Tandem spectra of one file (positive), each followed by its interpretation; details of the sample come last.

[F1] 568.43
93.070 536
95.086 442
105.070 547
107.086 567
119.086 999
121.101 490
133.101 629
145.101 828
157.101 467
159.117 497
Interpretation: Low-mass fragments fit 159.117 C12H15+, 157.101 C12H13+, 145.101 C11H13+, 119.086 C9H11+, 107.086 C8H11+, 105.070 C8H9+, 95.086 C7H11+, 93.070 C7H9+. No formula scored well. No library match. tR 8.0 min.

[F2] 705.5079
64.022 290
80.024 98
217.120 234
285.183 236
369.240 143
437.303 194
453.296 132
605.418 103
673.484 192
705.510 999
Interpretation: No formula scored well. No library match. tR 7.8 min.

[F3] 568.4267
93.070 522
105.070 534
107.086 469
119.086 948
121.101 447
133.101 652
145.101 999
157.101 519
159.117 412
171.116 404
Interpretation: Low-mass fragments fit 157.101 C12H13+, 145.101 C11H13+, 119.086 C9H11+, 107.086 C8H11+, 105.070 C8H9+, 93.070 C7H9+. No formula scored well. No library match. tR 8.1 min.

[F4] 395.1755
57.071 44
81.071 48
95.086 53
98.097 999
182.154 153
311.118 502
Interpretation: Low-mass fragments fit 98.097 C6H12N+. No formula scored well. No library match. tR 7.9 min.

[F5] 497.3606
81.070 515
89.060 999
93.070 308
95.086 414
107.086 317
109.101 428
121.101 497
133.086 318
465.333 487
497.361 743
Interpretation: Low-mass fragments fit 109.101 C8H13+, 107.086 C8H11+, 95.086 C7H11+, 93.070 C7H9+, 89.060 C4H9O2+, 81.070 C6H9+. Possible markers: 89.060 (polyethylene glycol unit). No formula scored well. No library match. tR 7.8 min.

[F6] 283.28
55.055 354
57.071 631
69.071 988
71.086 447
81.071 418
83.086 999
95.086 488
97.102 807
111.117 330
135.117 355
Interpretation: Low-mass fragments fit 83.086 C6H11+, 81.071 C6H9+. No formula scored well. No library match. tR 7.9 min.

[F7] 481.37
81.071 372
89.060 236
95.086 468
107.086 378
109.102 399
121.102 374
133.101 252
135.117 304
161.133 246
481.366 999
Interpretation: Low-mass fragments fit 161.133 C12H17+, 135.117 C10H15+, 109.102 C8H13+, 107.086 C8H11+, 95.086 C7H11+, 89.060 C4H9O2+, 81.071 C6H9+. Possible markers: 89.060 (polyethylene glycol unit). No formula scored well. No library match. tR 7.8 min.

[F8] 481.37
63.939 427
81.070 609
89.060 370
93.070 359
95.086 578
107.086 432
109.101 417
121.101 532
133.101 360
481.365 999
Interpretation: Low-mass fragments fit 109.101 C8H13+, 107.086 C8H11+, 95.086 C7H11+, 93.070 C7H9+, 89.060 C4H9O2+, 81.070 C6H9+. Possible markers: 89.060 (polyethylene glycol unit). No formula scored well. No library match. tR 7.9 min.

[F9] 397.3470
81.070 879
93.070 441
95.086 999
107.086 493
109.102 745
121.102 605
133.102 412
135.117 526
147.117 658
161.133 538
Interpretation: Low-mass fragments fit 161.133 C12H17+, 147.117 C11H15+, 135.117 C10H15+, 109.102 C8H13+, 107.086 C8H11+, 95.086 C7H11+, 93.070 C7H9+, 81.070 C6H9+. No formula scored well. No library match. tR 7.9 min.

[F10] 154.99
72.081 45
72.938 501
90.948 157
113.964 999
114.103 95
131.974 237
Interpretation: Likely inorganic or metal-containing ion. tR 7.9 min.

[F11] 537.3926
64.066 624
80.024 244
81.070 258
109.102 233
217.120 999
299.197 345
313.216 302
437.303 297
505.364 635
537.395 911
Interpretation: Low-mass fragments fit 109.102 C8H13+, 81.070 C6H9+. No formula scored well. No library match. tR 7.8 min.

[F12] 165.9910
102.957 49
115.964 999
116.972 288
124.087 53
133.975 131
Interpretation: Likely inorganic or metal-containing ion. tR 7.8 min.

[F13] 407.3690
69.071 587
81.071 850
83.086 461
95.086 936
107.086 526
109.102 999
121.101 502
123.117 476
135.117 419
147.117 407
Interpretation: Low-mass fragments fit 147.117 C11H15+, 135.117 C10H15+, 123.117 C9H15+, 109.102 C8H13+, 107.086 C8H11+, 95.086 C7H11+, 83.086 C6H11+, 81.071 C6H9+. No formula scored well. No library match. tR 7.9 min.

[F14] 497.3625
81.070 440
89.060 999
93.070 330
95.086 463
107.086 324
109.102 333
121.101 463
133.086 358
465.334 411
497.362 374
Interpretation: Low-mass fragments fit 109.102 C8H13+, 107.086 C8H11+, 95.086 C7H11+, 93.070 C7H9+, 89.060 C4H9O2+, 81.070 C6H9+. Possible markers: 89.060 (polyethylene glycol unit). No formula scored well. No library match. tR 7.9 min.

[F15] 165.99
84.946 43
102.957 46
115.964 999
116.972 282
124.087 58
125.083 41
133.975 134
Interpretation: Likely inorganic or metal-containing ion. tR 7.9 min.

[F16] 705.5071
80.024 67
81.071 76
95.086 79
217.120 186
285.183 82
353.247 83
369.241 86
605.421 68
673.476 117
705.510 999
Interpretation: Low-mass fragments fit 95.086 C7H11+, 80.024 C3H2N3+. No formula scored well. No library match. tR 7.9 min.

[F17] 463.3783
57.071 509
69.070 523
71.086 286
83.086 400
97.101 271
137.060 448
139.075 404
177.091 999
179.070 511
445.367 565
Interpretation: Low-mass fragments fit 97.101 C7H13+, 83.086 C6H11+, 71.086 C5H11+, 69.070 C5H9+. No formula scored well. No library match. tR 8.0 min.

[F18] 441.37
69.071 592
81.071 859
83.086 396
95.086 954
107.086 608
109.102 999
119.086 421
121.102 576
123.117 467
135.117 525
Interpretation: Low-mass fragments fit 135.117 C10H15+, 123.117 C9H15+, 119.086 C9H11+, 109.102 C8H13+, 107.086 C8H11+, 95.086 C7H11+, 81.071 C6H9+. No formula scored well. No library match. tR 7.9 min.

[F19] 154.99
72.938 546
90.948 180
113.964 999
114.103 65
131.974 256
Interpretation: Likely inorganic or metal-containing ion. tR 7.8 min.

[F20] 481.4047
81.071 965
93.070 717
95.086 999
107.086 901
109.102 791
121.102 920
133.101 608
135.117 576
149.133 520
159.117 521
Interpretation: Low-mass fragments fit 159.117 C12H15+, 149.133 C11H17+, 135.117 C10H15+, 109.102 C8H13+, 107.086 C8H11+, 95.086 C7H11+, 93.070 C7H9+, 81.071 C6H9+. No formula scored well. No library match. tR 7.8 min.

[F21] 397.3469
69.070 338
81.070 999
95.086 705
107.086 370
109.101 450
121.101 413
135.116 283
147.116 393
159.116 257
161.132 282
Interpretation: Low-mass fragments fit 109.101 C8H13+, 107.086 C8H11+, 95.086 C7H11+, 81.070 C6H9+, 69.070 C5H9+. No formula scored well. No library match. tR 8.0 min.

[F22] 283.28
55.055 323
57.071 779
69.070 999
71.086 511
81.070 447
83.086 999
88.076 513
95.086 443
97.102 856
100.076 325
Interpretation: Low-mass fragments fit 83.086 C6H11+, 81.070 C6H9+, 71.086 C5H11+, 69.070 C5H9+. No formula scored well. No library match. tR 7.8 min.

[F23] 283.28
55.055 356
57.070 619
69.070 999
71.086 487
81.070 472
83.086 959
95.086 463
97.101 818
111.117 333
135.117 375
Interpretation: Low-mass fragments fit 83.086 C6H11+, 81.070 C6H9+, 71.086 C5H11+, 69.070 C5H9+, 57.070 C4H9+. No formula scored well. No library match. tR 8.0 min.

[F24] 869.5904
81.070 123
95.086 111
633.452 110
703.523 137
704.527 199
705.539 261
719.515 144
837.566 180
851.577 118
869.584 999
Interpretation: Low-mass fragments fit 95.086 C7H11+, 81.070 C6H9+. No formula scored well. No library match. tR 7.8 min.

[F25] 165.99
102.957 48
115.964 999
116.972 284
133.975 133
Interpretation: Likely inorganic or metal-containing ion. tR 7.8 min.

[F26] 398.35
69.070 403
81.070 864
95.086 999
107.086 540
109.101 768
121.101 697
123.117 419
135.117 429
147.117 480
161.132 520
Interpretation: Low-mass fragments fit 161.132 C12H17+, 135.117 C10H15+, 123.117 C9H15+, 109.101 C8H13+, 107.086 C8H11+, 95.086 C7H11+, 81.070 C6H9+, 69.070 C5H9+. No formula scored well. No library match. tR 7.8 min.

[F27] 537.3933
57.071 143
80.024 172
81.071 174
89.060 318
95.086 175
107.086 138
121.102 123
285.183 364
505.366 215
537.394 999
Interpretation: Low-mass fragments fit 107.086 C8H11+, 95.086 C7H11+, 89.060 C4H9O2+. Possible markers: 89.060 (polyethylene glycol unit). No formula scored well. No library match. tR 7.9 min.

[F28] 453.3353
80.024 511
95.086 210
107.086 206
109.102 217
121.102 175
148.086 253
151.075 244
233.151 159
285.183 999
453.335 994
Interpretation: Low-mass fragments fit 109.102 C8H13+, 107.086 C8H11+, 95.086 C7H11+, 80.024 C3H2N3+. No formula scored well. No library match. tR 7.8 min.

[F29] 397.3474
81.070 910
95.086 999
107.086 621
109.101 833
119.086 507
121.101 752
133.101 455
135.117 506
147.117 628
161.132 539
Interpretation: Low-mass fragments fit 161.132 C12H17+, 147.117 C11H15+, 135.117 C10H15+, 119.086 C9H11+, 109.101 C8H13+, 107.086 C8H11+, 95.086 C7H11+, 81.070 C6H9+. No formula scored well. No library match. tR 7.8 min.

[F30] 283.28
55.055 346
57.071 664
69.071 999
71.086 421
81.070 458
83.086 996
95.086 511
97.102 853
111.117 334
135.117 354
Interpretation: Low-mass fragments fit 83.086 C6H11+, 81.070 C6H9+, 71.086 C5H11+, 69.071 C5H9+. No formula scored well. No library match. tR 7.8 min.

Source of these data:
Species: Euphorbiaceae
MS platform: Q-Exactive Plus
Preparation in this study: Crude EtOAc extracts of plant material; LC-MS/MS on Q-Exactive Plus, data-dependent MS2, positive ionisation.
Material: plant crude extract
Extract: ethyl acetate
Setting: New Caledonia
Method: Q-Exactive Plus, ddMS2, positive mode
Study: New Caledonian Euphorbiaceae part2
